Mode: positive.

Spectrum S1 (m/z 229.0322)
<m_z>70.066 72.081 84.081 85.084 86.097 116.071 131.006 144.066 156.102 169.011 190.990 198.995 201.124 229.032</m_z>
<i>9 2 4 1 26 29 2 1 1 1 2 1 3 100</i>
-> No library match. Formula: undetermined. RT = 5.5 min

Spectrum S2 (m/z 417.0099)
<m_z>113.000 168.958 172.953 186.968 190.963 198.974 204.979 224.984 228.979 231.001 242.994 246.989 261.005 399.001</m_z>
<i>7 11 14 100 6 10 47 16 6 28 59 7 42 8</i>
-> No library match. Formula candidates: C16H9ClF3N2O6+, score 0.18; C11H15ClN2O11P+, score 0.17. RT = 5.5 min

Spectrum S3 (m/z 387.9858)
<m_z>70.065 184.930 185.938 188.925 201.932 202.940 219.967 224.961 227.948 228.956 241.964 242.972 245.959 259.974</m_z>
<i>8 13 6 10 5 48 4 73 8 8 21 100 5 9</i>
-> Reads as inorganic or metal-containing ion. RT = 5.5 min

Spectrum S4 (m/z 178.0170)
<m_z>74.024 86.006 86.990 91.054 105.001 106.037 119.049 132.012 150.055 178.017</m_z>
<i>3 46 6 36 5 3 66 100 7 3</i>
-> [M+H]+ of C5H7NO4S, probably Tidiacic, O=C(O)C1CSC(C(=O)O)N1. RT = 5.2 min.
Candidates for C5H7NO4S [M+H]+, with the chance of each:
Tidiacic, O=C(O)C1CSC(C(=O)O)N1 (72%)
2-(oxaldehydoylamino)-3-sulfanylpropanoic acid, O=CC(=O)NC(CS)C(=O)O (4%)
not listed (24%)
Peak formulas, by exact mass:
178.017: precursor
132.012: C4H6NO2S+ loss of CH2O2
105.001: C3H5O2S+ loss of C2H3NO2
86.990: C3H3OS+ loss of C2H5NO3
86.006: C3H4NS+ loss of C2H4O4

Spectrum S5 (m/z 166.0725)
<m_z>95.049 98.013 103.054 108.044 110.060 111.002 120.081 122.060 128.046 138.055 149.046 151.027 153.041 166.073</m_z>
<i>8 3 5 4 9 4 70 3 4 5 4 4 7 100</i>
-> Ion formula probably C6H8N5O+. RT = 5.5 min

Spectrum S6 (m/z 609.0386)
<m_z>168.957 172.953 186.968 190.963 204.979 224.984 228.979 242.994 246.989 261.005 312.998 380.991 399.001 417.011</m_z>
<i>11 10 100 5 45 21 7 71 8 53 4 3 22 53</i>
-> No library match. Formula candidates: C19H24NaO17P2+, score 0.08. RT = 5.5 min

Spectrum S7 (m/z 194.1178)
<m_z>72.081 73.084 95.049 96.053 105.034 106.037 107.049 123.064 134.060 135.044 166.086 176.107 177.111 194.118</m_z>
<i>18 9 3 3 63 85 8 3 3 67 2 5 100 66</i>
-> Ion formula C11H16NO2+; adduct and structure open. RT = 5.5 min

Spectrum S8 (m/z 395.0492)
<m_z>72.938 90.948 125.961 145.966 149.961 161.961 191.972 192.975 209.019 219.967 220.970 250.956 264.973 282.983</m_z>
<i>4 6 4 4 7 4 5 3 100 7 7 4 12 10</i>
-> Ion C8H22NaO12P2+, likely [2M+Na]+ of C4H11O6P; structure open. This ion alone may not settle the call. RT = 5.5 min.
Peak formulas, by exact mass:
209.019: C4H11NaO6P+

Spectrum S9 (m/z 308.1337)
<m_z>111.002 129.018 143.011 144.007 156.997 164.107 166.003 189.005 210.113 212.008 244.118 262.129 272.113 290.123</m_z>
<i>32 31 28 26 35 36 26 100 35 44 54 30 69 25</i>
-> Ion C12H22NO8+, likely [M+H]+ of C12H21NO8; structure open. RT = 5.5 min.
Candidates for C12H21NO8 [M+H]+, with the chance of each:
CC(C)CC(NC(=O)C(O)C(O)C(O)C(O)C=O)C(=O)O (in silico) (11%)
CC(C)CC(NC(=O)C1OC(O)C(O)C(O)C1O)C(=O)O (in silico) (5%)
not listed (84%)
Peak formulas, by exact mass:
290.123: C12H20NO7+ loss of H2O
272.113: C12H18NO6+ loss of 2 H2O
262.129: C11H20NO6+ loss of CH2O2
244.118: C11H18NO5+ loss of CH2O2 + H2O
210.113: C11H16NO3+ loss of CH6O5
164.107: C10H14NO+
156.997: C2H5O8+
129.018: C5H5O4+

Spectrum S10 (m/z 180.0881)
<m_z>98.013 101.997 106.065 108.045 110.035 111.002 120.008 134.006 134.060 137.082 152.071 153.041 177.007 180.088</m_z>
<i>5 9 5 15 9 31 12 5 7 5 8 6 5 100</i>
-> Ion formula probably C7H10N5O+. RT = 5.3 min

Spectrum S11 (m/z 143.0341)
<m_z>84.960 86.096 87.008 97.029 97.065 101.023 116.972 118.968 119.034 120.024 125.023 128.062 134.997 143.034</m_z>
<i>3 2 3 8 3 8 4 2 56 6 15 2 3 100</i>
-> Ion formula C6H7O4+; adduct and structure open. RT = 5.5 min

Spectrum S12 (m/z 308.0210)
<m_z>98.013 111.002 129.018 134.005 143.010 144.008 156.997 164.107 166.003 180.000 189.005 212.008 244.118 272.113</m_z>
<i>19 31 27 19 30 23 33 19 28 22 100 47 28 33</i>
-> Likely calcium adduct ion: CaC9H15NO6Cl+. RT = 5.4 min

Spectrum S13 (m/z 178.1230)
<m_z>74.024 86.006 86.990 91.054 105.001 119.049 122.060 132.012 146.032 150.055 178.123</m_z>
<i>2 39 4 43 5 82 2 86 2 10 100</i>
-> Ion formula C11H16NO+; adduct and structure open. RT = 5.2 min

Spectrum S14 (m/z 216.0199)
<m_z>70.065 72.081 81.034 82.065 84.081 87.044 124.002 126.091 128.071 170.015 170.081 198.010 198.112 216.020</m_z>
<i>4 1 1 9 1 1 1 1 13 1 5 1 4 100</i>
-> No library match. Formula: undetermined. Neutral losses: CH2O2 to 170.015. RT = 5.3 min

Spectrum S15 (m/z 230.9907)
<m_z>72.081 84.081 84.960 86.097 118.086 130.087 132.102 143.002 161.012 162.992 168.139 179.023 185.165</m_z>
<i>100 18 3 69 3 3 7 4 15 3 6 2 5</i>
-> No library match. Formula: undetermined. RT = 5.4 min

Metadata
Species: Solanum lycopersicum
Instrument: Q Exactive
Extract: methanol-water (1:1)
Method: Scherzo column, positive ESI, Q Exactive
Material: Mesocarp
Study: Tomato Endophyte Positive Mode
